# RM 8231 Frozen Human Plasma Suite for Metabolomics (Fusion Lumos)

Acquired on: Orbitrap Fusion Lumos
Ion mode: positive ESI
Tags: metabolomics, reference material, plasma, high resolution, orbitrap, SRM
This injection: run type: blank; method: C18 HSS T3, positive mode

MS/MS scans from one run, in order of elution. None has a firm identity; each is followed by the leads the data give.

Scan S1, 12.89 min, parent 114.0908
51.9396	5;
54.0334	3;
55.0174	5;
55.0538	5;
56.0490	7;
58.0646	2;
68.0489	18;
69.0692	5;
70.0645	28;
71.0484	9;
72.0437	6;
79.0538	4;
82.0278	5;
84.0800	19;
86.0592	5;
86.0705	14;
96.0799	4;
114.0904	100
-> C6H12NO+; most likely C6H11NO as [M+H]+. No structure assigned.
Assigned peaks: 114.0904: C6H12NO+ precursor; 96.0799: C6H10N+ (H2O lost); 86.0592: C4H8NO+ (C2H4 lost); 84.0800: C5H10N+ (CH2O lost); 79.0538: C6H7+ (H2O + NH3 lost); 72.0437: C3H6NO+ (C3H6 lost); 71.0484: C4H7O+ (C2H5N lost); 70.0645: C4H8N+ (C2H4O lost); 69.0692: C5H9+ (CH3NO lost); 68.0489: C4H6N+ (C2H6O lost); 58.0646: C3H8N+ (C3H4O lost); 56.0490: C3H6N+ (C3H6O lost); 55.0538: C4H7+ (C2H5NO lost); 55.0174: C3H3O+ (C3H9N lost); 54.0334: C3H4N+ (C3H8O lost)
Chance of each structure for C6H11NO [M+H]+: Caprolactam, OC1=NCCCCC1 32%; 2-imino-4-methylpentanal, CC(C)CC(=N)C=O 5%; 2-iminohexanal, CCCCC(=N)C=O 5%; something else 58%

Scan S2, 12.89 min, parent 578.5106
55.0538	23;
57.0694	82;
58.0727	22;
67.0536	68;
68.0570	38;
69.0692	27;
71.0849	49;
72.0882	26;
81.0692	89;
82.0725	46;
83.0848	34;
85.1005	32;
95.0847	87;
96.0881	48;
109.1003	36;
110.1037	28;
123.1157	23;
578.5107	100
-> Fragments with one fitting formula: 123.1157 C9H15+, 109.1003 C8H13+, 95.0847 C7H11+, 85.1005 C6H13+, 83.0848 C6H11+, 81.0692 C6H9+, 71.0849 C5H11+, 69.0692 C5H9+, 67.0536 C5H7+, 57.0694 C4H9+, 55.0538 C4H7+. Ranked ion formulas (unconfirmed): C36H68NO4+, score 0.18. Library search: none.

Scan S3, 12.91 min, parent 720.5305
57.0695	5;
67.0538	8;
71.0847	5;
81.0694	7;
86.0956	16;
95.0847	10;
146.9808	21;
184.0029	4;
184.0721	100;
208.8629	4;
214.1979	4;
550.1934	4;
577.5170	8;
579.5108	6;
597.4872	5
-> Tentative composition C42H75NO6P+.
Assigned peaks: 579.5108: C40H67O2+; 184.0721: C5H15NO4P+; 95.0847: C7H11+; 86.0956: C5H12N+; 81.0694: C6H9+; 71.0847: C5H11+; 67.0538: C5H7+; 57.0695: C4H9+
